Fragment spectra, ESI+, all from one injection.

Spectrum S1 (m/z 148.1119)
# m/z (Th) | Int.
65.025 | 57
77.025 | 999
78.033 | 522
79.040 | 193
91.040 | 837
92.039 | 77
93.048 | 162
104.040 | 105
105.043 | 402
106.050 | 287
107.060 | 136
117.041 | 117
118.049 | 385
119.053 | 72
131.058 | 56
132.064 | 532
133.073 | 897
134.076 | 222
The ion is C10H14N+. A better scan would help confirm this. Much of the strong signal is not assigned to this ion. RT 0.4 min.

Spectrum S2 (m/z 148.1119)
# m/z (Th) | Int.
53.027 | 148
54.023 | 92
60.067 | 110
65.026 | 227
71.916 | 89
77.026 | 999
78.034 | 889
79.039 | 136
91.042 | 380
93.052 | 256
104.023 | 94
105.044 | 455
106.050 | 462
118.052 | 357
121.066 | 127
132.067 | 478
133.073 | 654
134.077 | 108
The ion is C10H14N+. A better scan would help confirm this. Much of the strong signal is not assigned to this ion. RT 0.4 min.

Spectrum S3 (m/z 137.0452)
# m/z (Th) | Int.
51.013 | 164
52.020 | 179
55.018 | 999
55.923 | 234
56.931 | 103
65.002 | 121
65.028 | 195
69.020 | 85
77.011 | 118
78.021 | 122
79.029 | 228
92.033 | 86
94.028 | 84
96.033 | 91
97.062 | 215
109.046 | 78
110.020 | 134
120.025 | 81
Likely formula C5H4N4O ([M+H]+, ion C5H5N4O+). RT 0.4 min.
Structure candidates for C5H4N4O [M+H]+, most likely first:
  1-Hydroxy-7-azabenzotriazole, On1nnc2cccnc21: 0.14
  1-(tetrazin-5-yl)prop-2-en-1-one, C=CC(=O)c1cnnnn1: 0.04
  6,7-dihydrotriazolo[4,5-b]pyridin-5-one, O=C1CCC2=NN=NC2=N1: 0.04
  other: 0.78
Fragment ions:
  55.018 C3H3O+ (loss of C2H2N4)
  79.029 C4H3N2+ (loss of CH2N2O)

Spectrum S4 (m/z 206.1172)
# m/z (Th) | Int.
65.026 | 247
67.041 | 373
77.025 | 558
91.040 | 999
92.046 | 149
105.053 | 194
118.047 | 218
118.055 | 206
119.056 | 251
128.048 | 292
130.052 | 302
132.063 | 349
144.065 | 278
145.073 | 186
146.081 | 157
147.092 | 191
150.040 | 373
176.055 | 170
Tentative composition C12H16NO2+. A better scan would help confirm this. Much of the strong signal is not assigned to this ion. RT 0.4 min.

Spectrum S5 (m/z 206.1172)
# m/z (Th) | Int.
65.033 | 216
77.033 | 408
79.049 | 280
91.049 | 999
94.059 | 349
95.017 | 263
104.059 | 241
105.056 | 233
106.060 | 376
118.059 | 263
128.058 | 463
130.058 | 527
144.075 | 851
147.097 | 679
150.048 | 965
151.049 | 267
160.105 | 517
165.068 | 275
Tentative composition C12H16NO2+. A better scan would help confirm this. Much of the strong signal is not assigned to this ion. RT 0.4 min.

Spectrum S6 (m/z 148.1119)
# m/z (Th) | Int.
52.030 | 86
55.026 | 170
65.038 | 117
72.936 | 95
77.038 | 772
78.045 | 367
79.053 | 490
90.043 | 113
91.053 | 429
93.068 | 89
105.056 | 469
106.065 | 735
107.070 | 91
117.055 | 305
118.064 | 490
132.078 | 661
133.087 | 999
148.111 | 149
Likely formula C10H13N ([M+H]+, ion C10H14N+). A better scan would help confirm this. RT 0.4 min.
Structure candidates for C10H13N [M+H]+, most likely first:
  5-ethyl-2-prop-2-enylpyridine, C=CCc1ccc(CC)cn1: 0.17
  other: 0.83
Fragment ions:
  65.038 C5H5+ (loss of C5H9N)
  77.038 C6H5+ (loss of C4H9N)
  79.053 C6H7+ (loss of C4H7N)
  91.053 C7H7+ (loss of C3H7N)
  106.065 C7H8N+ (loss of C3H6)
  118.064 C8H8N+ (loss of C2H6)
  148.111 C10H14N+ (precursor)

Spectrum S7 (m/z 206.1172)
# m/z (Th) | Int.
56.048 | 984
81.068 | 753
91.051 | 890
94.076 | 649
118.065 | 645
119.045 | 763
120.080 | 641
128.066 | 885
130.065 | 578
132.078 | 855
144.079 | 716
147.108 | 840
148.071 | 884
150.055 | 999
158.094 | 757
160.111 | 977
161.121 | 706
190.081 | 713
Likely formula C12H15NO2 ([M+H]+, ion C12H16NO2+). Much of the strong signal is not assigned to this ion. RT 0.4 min.

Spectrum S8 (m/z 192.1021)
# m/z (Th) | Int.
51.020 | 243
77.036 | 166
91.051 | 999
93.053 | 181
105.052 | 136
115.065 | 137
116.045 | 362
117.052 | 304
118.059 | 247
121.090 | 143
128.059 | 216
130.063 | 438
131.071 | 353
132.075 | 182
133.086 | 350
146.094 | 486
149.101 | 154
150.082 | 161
Tentative composition C11H14NO2+. Much of the strong signal is not assigned to this ion. RT 0.4 min.

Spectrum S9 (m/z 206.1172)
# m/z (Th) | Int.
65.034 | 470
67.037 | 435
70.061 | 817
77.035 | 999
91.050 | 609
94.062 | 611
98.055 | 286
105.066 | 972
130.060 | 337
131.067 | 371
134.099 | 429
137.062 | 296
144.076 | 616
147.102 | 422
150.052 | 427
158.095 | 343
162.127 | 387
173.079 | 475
Tentative composition C12H16NO2+. Much of the strong signal is not assigned to this ion. RT 0.4 min.

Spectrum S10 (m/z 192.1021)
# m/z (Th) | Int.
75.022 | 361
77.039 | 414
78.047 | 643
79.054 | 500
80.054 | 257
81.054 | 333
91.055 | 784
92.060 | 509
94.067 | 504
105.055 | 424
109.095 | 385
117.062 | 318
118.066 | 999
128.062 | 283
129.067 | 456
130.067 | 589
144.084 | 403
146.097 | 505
The ion is C11H14NO2+. Much of the strong signal is not assigned to this ion. RT 0.4 min.

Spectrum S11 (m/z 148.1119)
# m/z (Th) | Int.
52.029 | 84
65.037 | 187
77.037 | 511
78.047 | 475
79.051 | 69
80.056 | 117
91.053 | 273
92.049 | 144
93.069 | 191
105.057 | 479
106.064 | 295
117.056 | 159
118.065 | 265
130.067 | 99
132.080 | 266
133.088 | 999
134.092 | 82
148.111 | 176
Likely formula C10H13N ([M+H]+, ion C10H14N+). RT 0.4 min.
Structure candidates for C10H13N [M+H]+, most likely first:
  5-ethyl-2-prop-2-enylpyridine, C=CCc1ccc(CC)cn1: 0.21
  other: 0.79
Fragment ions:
  91.053 C7H7+ (loss of C3H7N)
  92.049 C6H6N+ (loss of C4H8)
  93.069 C7H9+ (loss of C3H5N)
  106.064 C7H8N+ (loss of C3H6)
  118.065 C8H8N+ (loss of C2H6)
  132.080 C9H10N+ (loss of CH4)
  148.111 C10H14N+ (precursor)

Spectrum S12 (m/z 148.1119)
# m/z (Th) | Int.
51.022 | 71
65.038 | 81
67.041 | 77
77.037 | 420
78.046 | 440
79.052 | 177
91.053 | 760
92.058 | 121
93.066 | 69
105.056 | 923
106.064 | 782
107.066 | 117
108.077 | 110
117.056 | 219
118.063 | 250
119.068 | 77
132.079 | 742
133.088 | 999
Likely formula C10H13N ([M+H]+, ion C10H14N+). RT 0.5 min.
Structure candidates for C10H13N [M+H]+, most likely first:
  5-ethyl-2-prop-2-enylpyridine, C=CCc1ccc(CC)cn1: 0.21
  other: 0.79
Fragment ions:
  51.022 C4H3+ (loss of C6H11N)
  65.038 C5H5+ (loss of C5H9N)
  77.037 C6H5+ (loss of C4H9N)
  91.053 C7H7+ (loss of C3H7N)
  106.064 C7H8N+ (loss of C3H6)
  132.079 C9H10N+ (loss of CH4)

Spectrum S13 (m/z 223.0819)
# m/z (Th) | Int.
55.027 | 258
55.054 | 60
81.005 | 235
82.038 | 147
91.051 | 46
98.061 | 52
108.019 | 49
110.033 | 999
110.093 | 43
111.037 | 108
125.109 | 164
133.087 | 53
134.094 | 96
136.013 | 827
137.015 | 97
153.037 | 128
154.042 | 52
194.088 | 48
Tentative composition C9H11N4O3+. A better scan would help confirm this. Much of the strong signal is not assigned to this ion. RT 0.5 min.

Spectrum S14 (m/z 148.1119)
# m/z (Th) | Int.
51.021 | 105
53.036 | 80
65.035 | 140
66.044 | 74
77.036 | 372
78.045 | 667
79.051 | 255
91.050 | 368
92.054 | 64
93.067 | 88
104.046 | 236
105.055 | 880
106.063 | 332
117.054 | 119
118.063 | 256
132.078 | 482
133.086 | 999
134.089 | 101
The ion is C10H14N+. A better scan would help confirm this. Much of the strong signal is not assigned to this ion. RT 0.5 min.

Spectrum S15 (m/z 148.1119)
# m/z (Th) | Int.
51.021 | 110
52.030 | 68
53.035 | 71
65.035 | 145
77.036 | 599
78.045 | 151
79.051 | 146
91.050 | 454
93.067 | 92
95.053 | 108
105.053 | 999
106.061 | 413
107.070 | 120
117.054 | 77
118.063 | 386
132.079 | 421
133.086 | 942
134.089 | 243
The ion is C10H14N+. A better scan would help confirm this. Much of the strong signal is not assigned to this ion. RT 0.5 min.

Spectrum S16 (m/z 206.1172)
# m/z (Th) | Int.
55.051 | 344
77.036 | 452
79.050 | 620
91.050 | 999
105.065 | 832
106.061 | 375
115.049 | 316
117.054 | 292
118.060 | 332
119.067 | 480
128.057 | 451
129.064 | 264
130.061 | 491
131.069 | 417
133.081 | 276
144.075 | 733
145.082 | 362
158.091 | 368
The ion is C12H16NO2+. A better scan would help confirm this. Much of the strong signal is not assigned to this ion. RT 0.5 min.

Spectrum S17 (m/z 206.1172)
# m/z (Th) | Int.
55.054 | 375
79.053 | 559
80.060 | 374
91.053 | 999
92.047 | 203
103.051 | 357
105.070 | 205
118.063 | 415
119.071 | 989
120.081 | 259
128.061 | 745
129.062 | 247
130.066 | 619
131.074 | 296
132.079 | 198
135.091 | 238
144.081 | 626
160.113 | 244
The ion is C12H16NO2+. A better scan would help confirm this. RT 0.5 min.
Fragment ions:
  55.054 C4H7+ (loss of C8H9NO2)
  79.053 C6H7+ (loss of C6H9NO2)
  91.053 C7H7+ (loss of C5H9NO2)
  105.070 C8H9+ (loss of C4H7NO2)
  120.081 C8H10N+ (loss of C4H6O2)
  130.066 C9H8N+ (loss of C3H8O2)
  144.081 C10H10N+ (loss of C2H6O2)
  160.113 C11H14N+ (loss of CH2O2)

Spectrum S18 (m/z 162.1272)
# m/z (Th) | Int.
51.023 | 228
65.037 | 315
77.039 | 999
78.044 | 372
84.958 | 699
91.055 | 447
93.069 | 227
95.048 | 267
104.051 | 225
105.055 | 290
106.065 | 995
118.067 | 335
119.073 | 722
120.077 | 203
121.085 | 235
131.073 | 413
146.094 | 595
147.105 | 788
Candidate ion formulas, none certain: C11H16N+ (55% of fragment height). Top candidate: [M+H]+ of C11H15N. Assuming C11H16N+: assigned ions: 106.065 C7H8N+, 93.069 C7H9+, 91.055 C7H7+, 77.039 C6H5+, 65.037 C5H5+, 51.023 C4H3+. Precursor loses C4H8 to 106.065. RT 0.5 min.

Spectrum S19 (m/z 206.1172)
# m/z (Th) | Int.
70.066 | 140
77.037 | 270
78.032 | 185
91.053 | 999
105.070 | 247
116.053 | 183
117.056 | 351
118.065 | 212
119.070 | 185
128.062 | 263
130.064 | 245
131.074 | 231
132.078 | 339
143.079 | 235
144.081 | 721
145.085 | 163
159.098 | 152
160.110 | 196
The ion is C12H16NO2+. A better scan would help confirm this. RT 0.5 min.
Fragment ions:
  70.066 C4H8N+ (loss of C8H8O2)
  78.032 C5H4N+ (loss of C7H12O2)
  91.053 C7H7+ (loss of C5H9NO2)
  105.070 C8H9+ (loss of C4H7NO2)
  118.065 C8H8N+ (loss of C4H8O2)
  130.064 C9H8N+ (loss of C3H8O2)
  144.081 C10H10N+ (loss of C2H6O2)

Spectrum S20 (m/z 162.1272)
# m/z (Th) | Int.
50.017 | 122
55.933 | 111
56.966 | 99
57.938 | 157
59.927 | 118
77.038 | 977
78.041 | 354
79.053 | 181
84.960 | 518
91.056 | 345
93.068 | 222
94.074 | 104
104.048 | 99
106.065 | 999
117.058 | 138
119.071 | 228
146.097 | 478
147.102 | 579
Precursor loses C4H8 to 106.065. By mass alone: 146.097 C10H12N+. RT 0.5 min.

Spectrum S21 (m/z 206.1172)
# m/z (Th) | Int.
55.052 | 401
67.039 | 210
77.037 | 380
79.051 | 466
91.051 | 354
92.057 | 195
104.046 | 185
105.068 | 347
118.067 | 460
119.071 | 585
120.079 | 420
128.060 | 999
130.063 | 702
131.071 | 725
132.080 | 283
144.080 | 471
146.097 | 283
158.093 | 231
The ion is C12H16NO2+. A better scan would help confirm this. Much of the strong signal is not assigned to this ion. RT 0.5 min.

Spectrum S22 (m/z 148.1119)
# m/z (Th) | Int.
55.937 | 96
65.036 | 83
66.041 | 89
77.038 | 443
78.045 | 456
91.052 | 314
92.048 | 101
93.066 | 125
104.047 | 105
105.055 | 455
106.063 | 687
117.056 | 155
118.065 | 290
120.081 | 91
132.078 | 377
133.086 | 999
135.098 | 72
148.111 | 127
The ion is C10H14N+. A better scan would help confirm this. Much of the strong signal is not assigned to this ion. RT 0.5 min.

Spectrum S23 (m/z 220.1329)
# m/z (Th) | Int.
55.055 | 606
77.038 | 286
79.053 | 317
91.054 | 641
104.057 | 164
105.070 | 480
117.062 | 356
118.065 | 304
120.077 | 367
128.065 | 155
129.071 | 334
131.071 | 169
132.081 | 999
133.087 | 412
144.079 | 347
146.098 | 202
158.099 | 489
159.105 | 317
Likely formula C13H17NO2 ([M+H]+, ion C13H18NO2+). A better scan would help confirm this. RT 0.7 min.
Structure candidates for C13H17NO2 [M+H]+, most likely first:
  alminoprofen, C=C(C)CNc1ccc(C(C)C(=O)O)cc1: 0.22
  other: 0.78
Fragment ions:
  55.055 C4H7+ (loss of C9H11NO2)
  77.038 C6H5+ (loss of C7H13NO2)
  79.053 C6H7+ (loss of C7H11NO2)
  91.054 C7H7+ (loss of C6H11NO2)
  105.070 C8H9+ (loss of C5H9NO2)
  118.065 C8H8N+ (loss of C5H10O2)
  129.071 C10H9+ (loss of C3H9NO2)
  132.081 C9H10N+ (loss of C4H8O2)
  144.079 C10H10N+ (loss of C3H8O2)
  146.098 C10H12N+ (loss of C3H6O2)

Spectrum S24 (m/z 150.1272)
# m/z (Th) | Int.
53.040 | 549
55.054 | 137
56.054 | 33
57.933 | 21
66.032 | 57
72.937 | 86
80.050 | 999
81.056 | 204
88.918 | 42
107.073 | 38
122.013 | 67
The ion is C10H16N+. A better scan would help confirm this. RT 0.7 min.
Structure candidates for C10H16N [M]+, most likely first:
  1-pentylpyridin-1-ium, CCCCC[n+]1ccccc1: 0.13
  1-pentan-3-ylpyridin-1-ium, CCC(CC)[n+]1ccccc1: 0.04
  1-(2-methylbutyl)pyridin-1-ium, CCC(C)C[n+]1ccccc1: 0.04
  other: 0.79
Fragment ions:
  55.054 C4H7+ (loss of C6H9N)
  80.050 C5H6N+ (loss of C5H10)

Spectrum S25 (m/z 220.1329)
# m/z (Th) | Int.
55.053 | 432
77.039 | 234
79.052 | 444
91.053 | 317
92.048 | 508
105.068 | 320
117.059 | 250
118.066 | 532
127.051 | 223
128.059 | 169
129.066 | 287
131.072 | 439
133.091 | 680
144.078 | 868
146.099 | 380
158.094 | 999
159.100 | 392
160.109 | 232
The ion is C13H18NO2+. A better scan would help confirm this. Much of the strong signal is not assigned to this ion. RT 0.7 min.

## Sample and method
Organism listed for the study: Marine sponges, algae and tunicates
Preparation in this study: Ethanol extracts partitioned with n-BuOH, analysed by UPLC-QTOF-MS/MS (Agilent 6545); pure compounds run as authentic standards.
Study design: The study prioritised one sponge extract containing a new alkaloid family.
Material: marine sponge n-BuOH extract
Method: UPLC-QTOF MS/MS, Agilent 6545
Extract: n-BuOH partition of EtOH extract
Study: Marine Specimens Lab
Accession: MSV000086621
